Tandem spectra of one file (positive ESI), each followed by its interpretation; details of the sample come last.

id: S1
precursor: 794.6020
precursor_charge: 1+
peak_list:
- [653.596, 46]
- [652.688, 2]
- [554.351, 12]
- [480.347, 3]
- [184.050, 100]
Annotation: Ion formula probably C46H85NO7P+. Retention 1251 s.

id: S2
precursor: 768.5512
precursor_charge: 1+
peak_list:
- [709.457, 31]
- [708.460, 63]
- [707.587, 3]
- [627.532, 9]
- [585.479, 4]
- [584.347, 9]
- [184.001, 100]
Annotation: Ion formula probably C43H79NO8P+. Retention 1056 s.

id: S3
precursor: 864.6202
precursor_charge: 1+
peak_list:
- [806.542, 100, "C42H80NO11S+ loss of C4H10"]
- [805.384, 8]
- [804.490, 33]
- [803.574, 8]
- [802.587, 14, "C44H84NO9S+ loss of C2H6O2"]
- [779.537, 26]
- [604.586, 16, "C40H78NS+"]
- [525.272, 10, "C24H45O10S+"]
- [524.239, 10]
- [478.254, 8]
Annotation: Ion formula probably C46H90NO11S+. This scan alone may not settle the call. Retention 1030 s.

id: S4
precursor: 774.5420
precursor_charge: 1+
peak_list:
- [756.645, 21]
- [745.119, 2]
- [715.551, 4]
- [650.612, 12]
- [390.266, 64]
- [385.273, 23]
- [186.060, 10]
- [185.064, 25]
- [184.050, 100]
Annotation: Ion formula probably C45H77NO7P+. This scan alone may not settle the call. Retention 1181 s.

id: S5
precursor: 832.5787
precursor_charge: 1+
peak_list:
- [832.581, 3, "C46H84NNaO8P+ precursor"]
- [773.507, 13, "C43H75NaO8P+ loss of C3H9N"]
- [649.516, 100]
- [627.534, 15]
- [489.237, 5, "C25H39NaO6P+"]
- [341.305, 8, "C21H41O3+"]
- [184.073, 2]
- [146.982, 44, "C2H5NaO4P+"]
Annotation: Tentatively the lipid PC 38:4 (C46H84NO8P, [M+Na]+). Retention 1236 s.

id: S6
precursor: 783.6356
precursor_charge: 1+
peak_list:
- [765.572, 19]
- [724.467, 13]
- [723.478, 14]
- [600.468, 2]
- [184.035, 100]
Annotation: Composition C45H88N2O6P+; not identified further. This scan alone may not settle the call. Retention 1230 s.

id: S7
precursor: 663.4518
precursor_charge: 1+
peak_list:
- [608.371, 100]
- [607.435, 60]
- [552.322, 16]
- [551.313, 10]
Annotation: Composition C42H64O4P+; not identified further. This scan alone may not settle the call. Much of the strong signal is not assigned to this ion. Retention 1257 s.

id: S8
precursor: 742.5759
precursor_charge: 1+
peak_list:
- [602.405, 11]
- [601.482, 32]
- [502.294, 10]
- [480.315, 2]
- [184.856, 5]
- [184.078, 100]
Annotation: Ion formula probably C42H81NO7P+. This scan alone may not settle the call. Much of the strong signal is not assigned to this ion. Retention 1181 s.

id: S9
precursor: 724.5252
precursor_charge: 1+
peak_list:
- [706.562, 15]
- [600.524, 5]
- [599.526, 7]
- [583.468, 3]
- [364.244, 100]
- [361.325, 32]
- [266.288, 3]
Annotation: Ion formula probably C41H75NO7P+. This scan alone may not settle the call. Retention 1205 s.

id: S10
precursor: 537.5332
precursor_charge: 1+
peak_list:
- [327.337, 14, "C20H43N2O+"]
- [310.310, 31, "C20H40NO+"]
- [309.326, 8, "C20H41N2+"]
- [299.306, 48, "C18H39N2O+"]
- [283.282, 11]
- [282.279, 100, "C18H36NO+"]
- [281.295, 27, "C18H37N2+"]
- [271.274, 14, "C16H35N2O+"]
- [254.248, 31, "C16H32NO+"]
- [253.264, 8, "C16H33N2+"]
Annotation: Tentatively N-[2-(hexadecanoylamino)ethyl]hexadecanamide, CCCCCCCCCCCCCCCC(=O)NCCNC(=O)CCCCCCCCCCCCCCC or a related isomer (C34H68N2O2, [M+H]+). Class: Fatty Acyls. Retention 1272 s.
Chance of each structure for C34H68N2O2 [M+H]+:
N-[2-(hexadecanoylamino)ethyl]hexadecanamide, CCCCCCCCCCCCCCCC(=O)NCCNC(=O)CCCCCCCCCCCCCCC (0.56)
CCCCCCCCCCCCCCCCCC(=O)NCCNC(=O)CCCCCCCCCCCCC (in silico) (0.04)
other (0.40)

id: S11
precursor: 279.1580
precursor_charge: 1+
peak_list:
- [149.023, 100, "C8H5O3+ loss of C8H18O"]
Annotation: Ion C16H23O4+, likely [M+H]+ of C16H22O4; structure open. Class: Benzene and substituted derivatives. Retention 1230 s.
Chance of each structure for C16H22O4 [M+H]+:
Dibutyl phthalate, CCCCOC(=O)c1ccccc1C(=O)OCCCC (0.27)
Diisobutyl phthalate, CC(C)COC(=O)c1ccccc1C(=O)OCC(C)C (0.07)
Octyl hydrogen phthalate, CCCCCCCCOC(=O)c1ccccc1C(=O)O (0.06)
other (0.60)

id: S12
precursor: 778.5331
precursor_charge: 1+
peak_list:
- [778.536, 6, "C42H78NNaO8P+ precursor"]
- [719.462, 20, "C39H69NaO8P+ loss of C3H9N"]
- [596.473, 14]
- [595.470, 100]
- [574.491, 4]
- [573.488, 28]
- [463.222, 5, "C23H37NaO6P+"]
- [313.274, 5, "C19H37O3+"]
- [184.073, 7]
- [146.982, 62, "C2H5NaO4P+"]
Annotation: Ion formula probably C42H78NNaO8P+. Class: Glycerophospholipids. Retention 1065 s.

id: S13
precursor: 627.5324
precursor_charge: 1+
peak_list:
- [627.534, 27, "C41H71O4+ precursor"]
- [341.305, 100, "C21H41O3+"]
- [203.179, 23, "C15H23+"]
- [133.101, 22, "C10H13+"]
- [119.085, 31, "C9H11+"]
- [109.101, 22, "C8H13+"]
- [105.070, 21, "C8H9+"]
- [95.085, 36, "C7H11+"]
- [93.070, 15, "C7H9+"]
- [91.054, 25, "C7H7+"]
Annotation: Ion formula probably C41H71O4+. Retention 1253 s.

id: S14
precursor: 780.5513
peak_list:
- [721.513, 12, "C42H74O7P+ loss of C2H5NO"]
- [720.511, 19, "C42H73O7P+•"]
- [719.554, 2]
- [596.486, 3]
- [184.032, 100]
Annotation: Likely the lipid PC 36:5 (C44H78NO8P, [M+H]+). This scan alone may not settle the call. Retention 1041 s.

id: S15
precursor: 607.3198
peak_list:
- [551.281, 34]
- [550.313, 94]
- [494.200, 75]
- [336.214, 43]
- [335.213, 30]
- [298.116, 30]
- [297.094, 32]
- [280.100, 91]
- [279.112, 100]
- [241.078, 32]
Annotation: Ion formula probably C33H51O6P2+. The selected precursor is its M+2 isotope peak. Retention 1213 s.

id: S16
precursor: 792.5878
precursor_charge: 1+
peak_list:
- [733.519, 38, "C43H74O7P+ loss of C3H9N"]
- [732.532, 71, "C43H75NO6P+ loss of C3H8O"]
- [731.505, 6]
- [651.566, 3]
- [526.305, 11, "C28H47O7P+•"]
- [506.351, 3]
- [184.053, 100]
Annotation: Ion formula probably C46H83NO7P+. Class: Glycerophospholipids. This scan alone may not settle the call. Retention 1182 s.

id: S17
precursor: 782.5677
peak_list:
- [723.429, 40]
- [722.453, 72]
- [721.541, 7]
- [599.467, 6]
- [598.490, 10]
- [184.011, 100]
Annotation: Ion formula probably C44H81NO8P+. Much of the strong signal is not assigned to this ion. Retention 1142 s.

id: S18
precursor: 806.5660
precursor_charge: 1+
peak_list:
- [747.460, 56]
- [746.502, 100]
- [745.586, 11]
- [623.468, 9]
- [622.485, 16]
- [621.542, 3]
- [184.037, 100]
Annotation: Ion formula probably C46H81NO8P+. Much of the strong signal is not assigned to this ion. Retention 1053 s.

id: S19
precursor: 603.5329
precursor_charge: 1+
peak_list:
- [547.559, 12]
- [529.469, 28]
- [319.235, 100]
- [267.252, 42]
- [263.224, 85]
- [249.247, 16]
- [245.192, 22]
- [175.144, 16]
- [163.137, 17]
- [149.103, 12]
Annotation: Ion formula probably C39H71O4+. This scan alone may not settle the call. Retention 1022 s.

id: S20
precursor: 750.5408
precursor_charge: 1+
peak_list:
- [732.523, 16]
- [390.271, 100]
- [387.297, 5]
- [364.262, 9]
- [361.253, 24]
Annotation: Ion formula probably C43H77NO7P+. Retention 1211 s.

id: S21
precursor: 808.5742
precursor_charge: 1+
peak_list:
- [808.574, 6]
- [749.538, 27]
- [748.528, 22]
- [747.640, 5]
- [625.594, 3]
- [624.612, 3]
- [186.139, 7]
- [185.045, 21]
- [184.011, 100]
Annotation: Ion formula probably C46H81NO8P+. The selected precursor is its M+2 isotope peak. Retention 1047 s.

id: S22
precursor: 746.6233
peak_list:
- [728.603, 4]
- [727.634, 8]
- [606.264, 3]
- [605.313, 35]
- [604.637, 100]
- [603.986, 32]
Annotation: Tentatively the lipid SM 37:1;O2 (C42H85N2O6P, [M+H]+). The selected precursor is its M+1 isotope peak. Retention 1263 s.

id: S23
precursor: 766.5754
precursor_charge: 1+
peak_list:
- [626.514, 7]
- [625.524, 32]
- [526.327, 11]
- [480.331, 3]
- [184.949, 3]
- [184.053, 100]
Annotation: Ion formula probably C44H81NO7P+. This scan alone may not settle the call. Retention 1163 s.

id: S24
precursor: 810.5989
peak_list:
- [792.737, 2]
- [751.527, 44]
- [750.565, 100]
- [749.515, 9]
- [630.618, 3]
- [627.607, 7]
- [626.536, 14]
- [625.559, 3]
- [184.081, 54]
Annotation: Ion formula probably C46H85NO8P+. Retention 1248 s.

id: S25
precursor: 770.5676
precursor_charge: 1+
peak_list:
- [646.478, 20, "C35H69NO7P+ loss of C8H12O"]
- [645.497, 15, "C40H70O4P+ loss of C3H11NO4"]
- [184.025, 100, "C7H6NO5+"]
Annotation: Ion formula probably C43H81NO8P+. Retention 1077 s.

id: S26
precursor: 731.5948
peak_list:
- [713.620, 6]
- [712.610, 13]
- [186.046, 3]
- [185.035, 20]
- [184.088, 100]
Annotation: Tentatively the lipid SM 36:2;O2 (C41H81N2O6P, [M+H]+). The selected precursor is its M+2 isotope peak. Retention 1104 s.

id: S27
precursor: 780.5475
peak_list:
- [780.551, 38, "C42H80NNaO8P+ precursor"]
- [721.477, 62, "C39H71NaO8P+ loss of C3H9N"]
- [597.485, 100]
- [575.504, 32, "C37H67O4+"]
- [465.237, 4]
- [184.073, 20]
- [146.982, 54, "C2H5NaO4P+"]
Annotation: Ion C42H80NNaO8P+, likely [M+Na]+ of C42H80NO8P; structure open. Class: Glycerophospholipids. Retention 1133 s.

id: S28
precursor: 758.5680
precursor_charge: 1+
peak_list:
- [634.508, 45, "C39H71O4P+•"]
- [633.559, 86, "C37H78O5P+ loss of C5H3NO3"]
- [612.550, 7, "C37H75NO3P+ loss of C5H6O5"]
- [611.560, 12, "C38H75O5+ loss of C4H6NO3P"]
- [184.028, 100, "C8H9O3P+•"]
Annotation: Ion formula probably C42H81NO8P+. Class: Glycerophospholipids. Retention 1189 s.

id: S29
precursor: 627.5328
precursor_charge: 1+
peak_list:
- [627.534, 40, "C41H71O4+ precursor"]
- [341.305, 100, "C21H41O3+"]
- [203.179, 21, "C15H23+"]
- [133.101, 18, "C10H13+"]
- [119.085, 23, "C9H11+"]
- [109.101, 18, "C8H13+"]
- [105.070, 16, "C8H9+"]
- [95.085, 31, "C7H11+"]
- [93.069, 12, "C7H9+"]
- [91.054, 17, "C7H7+"]
Annotation: Ion formula probably C41H71O4+. Retention 1020 s.

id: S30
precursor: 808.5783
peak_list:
- [808.579, 40, "C44H84NNaO8P+ precursor"]
- [749.509, 54, "C41H75NaO8P+ loss of C3H9N"]
- [719.016, 5]
- [625.516, 100]
- [620.353, 5]
- [603.534, 33]
- [600.031, 5]
- [378.214, 5]
- [218.970, 5, "C6H4O7P+"]
- [146.982, 55, "C2H5NaO4P+"]
Annotation: Ion formula probably C44H84NNaO8P+. Class: Glycerophospholipids. Retention 1240 s.

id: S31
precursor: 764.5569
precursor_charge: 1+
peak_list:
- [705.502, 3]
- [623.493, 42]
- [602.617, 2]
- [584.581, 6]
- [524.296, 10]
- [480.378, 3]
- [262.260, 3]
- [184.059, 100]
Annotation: Ion formula probably C44H79NO7P+. This scan alone may not settle the call. Retention 1094 s.

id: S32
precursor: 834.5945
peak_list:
- [834.598, 32, "C46H86NNaO8P+ precursor"]
- [775.524, 51, "C43H77NaO8P+ loss of C3H9N"]
- [651.531, 100]
- [629.550, 22]
- [491.253, 2]
- [146.982, 41, "C2H5NaO4P+"]
Annotation: Ion formula probably C46H86NNaO8P+. Class: Glycerophospholipids. Retention 1270 s.

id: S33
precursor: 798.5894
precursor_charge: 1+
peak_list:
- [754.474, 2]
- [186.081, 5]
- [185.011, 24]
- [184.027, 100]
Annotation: Ion formula probably C45H83NO8P+. Retention 1173 s.

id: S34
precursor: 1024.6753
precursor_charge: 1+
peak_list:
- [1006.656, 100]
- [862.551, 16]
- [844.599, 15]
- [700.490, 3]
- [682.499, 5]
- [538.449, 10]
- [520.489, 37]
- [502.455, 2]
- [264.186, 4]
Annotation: Ion formula probably C52H98NO18+. This scan alone may not settle the call. Retention 1054 s.

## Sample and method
Organism: Homo sapiens
Preparation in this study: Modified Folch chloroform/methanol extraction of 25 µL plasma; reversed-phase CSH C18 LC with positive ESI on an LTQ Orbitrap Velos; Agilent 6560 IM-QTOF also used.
This injection: method: LC-MS positive mode, Orbitrap Velos, CSH column; extract: modified Folch chloroform/methanol; material: plasma
Study: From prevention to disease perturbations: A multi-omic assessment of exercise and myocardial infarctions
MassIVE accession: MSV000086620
